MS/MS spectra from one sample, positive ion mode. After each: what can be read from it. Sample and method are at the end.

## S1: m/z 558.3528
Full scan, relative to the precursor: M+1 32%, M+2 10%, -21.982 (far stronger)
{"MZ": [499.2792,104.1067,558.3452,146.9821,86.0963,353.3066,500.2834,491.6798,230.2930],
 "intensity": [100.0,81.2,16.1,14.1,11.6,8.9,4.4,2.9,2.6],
 "ion": ["C24H45NaO7P+ (C3H9N lost)","C5H14NO+","","C2H5NaO4P+","C5H12N+","","","",""]}
Call: Tentatively the lipid LPC 19:1 (C27H54NO7P, [M+Na]+). tR 3.8 min. Energy setting: 30.

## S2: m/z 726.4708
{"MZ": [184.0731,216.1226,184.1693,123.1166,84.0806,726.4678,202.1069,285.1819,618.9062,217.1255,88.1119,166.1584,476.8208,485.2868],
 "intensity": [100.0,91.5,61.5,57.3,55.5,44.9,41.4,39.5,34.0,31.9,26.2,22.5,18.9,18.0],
 "ion": ["C5H15NO4P+","C10H18NO4+","C11H22NO+","C9H15+","C5H10N+","precursor","C9H16NO4+","C12H30O5P+","","","C5H14N+","C11H20N+","","C22H46O9P+"]}
Call: Tentative composition C39H69NO9P+. Another ion of the same compound would help confirm this. The spectrum may be mixed. tR 3.8 min. Energy setting: 30.

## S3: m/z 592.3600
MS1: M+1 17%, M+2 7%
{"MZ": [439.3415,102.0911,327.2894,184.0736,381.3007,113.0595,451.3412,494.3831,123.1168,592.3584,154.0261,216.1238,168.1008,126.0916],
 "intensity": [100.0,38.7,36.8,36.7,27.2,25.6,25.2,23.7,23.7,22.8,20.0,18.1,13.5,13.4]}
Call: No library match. Candidate ion formulas, none certain: C29H55NO9P+ (87% of fragment height). The first would be C29H54NO9P as [M+H]+. Assuming C29H55NO9P+: peaks explained: 494.3831 C29H52NO5+, 451.3412 C27H47O5+, 439.3415 C26H47O5+, 327.2894 C20H39O3+, 184.0736 C5H15NO4P+, 168.1008 C9H14NO2+, 154.0261 C3H9NO4P+, 126.0916 C7H12NO+, 123.1168 C9H15+, 113.0595 C6H9O2+, 102.0911 C5H12NO+. Mass differences fit H3PO4 to 494.3831, C2H8NO4P to 451.3412. tR 3.8 min. Energy setting: 30.

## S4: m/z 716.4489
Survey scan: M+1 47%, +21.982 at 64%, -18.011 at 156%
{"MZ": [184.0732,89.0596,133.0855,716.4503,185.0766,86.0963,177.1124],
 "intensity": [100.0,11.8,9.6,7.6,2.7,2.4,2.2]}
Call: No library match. Formula: undetermined. By mass alone: 133.0855 C6H13O3+, 89.0596 C4H9O2+. tR 3.8 min. Energy setting: 30.

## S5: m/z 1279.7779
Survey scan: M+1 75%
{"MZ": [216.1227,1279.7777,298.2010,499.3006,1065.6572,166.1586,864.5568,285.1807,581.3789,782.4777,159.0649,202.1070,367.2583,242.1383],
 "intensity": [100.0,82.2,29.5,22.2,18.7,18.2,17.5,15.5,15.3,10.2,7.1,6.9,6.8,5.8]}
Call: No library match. Formula: undetermined. By mass alone: 166.1586 C11H20N+, 159.0649 C7H11O4+. tR 3.8 min. Energy setting: 30.

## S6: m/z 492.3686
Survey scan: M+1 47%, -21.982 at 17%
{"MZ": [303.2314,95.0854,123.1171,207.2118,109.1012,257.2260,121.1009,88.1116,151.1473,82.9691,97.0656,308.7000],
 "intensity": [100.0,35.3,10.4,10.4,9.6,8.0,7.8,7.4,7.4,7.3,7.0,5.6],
 "ion": ["C20H31O2+","C7H11+","C9H15+","","C8H13+","C19H29+","C9H13+","C5H14N+","C11H19+","","C6H9O+",""]}
Call: Tentative composition C29H50NO5+. tR 3.8 min. Energy setting: 30.

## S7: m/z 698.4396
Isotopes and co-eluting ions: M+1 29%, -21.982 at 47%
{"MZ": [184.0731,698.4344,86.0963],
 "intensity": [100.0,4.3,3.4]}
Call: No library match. Formula: undetermined. tR 3.8 min. Energy setting: 30.

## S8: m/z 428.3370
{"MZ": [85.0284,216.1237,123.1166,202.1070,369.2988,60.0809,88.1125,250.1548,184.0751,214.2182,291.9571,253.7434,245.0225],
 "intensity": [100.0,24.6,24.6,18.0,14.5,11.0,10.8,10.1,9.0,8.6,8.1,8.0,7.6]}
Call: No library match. Formula: undetermined. By mass alone: 123.1166 C9H15+, 85.0284 C4H5O2+, 60.0809 C3H10N+. The spectrum may be mixed. tR 3.8 min. Energy setting: 30.

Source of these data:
Organism or sample type: Caenorhabditis elegans
Acquired on: Thermo Orbitrap ID-X Tribrid
Study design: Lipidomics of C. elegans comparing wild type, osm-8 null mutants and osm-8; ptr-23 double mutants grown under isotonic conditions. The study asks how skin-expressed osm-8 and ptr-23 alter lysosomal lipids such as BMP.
Material: whole worms (day 1 adults)
Medium: NGM plates with OP50, 51 mM NaCl
Time: day 1 adult
Method: positive mode lipidomics, C18
Genotype: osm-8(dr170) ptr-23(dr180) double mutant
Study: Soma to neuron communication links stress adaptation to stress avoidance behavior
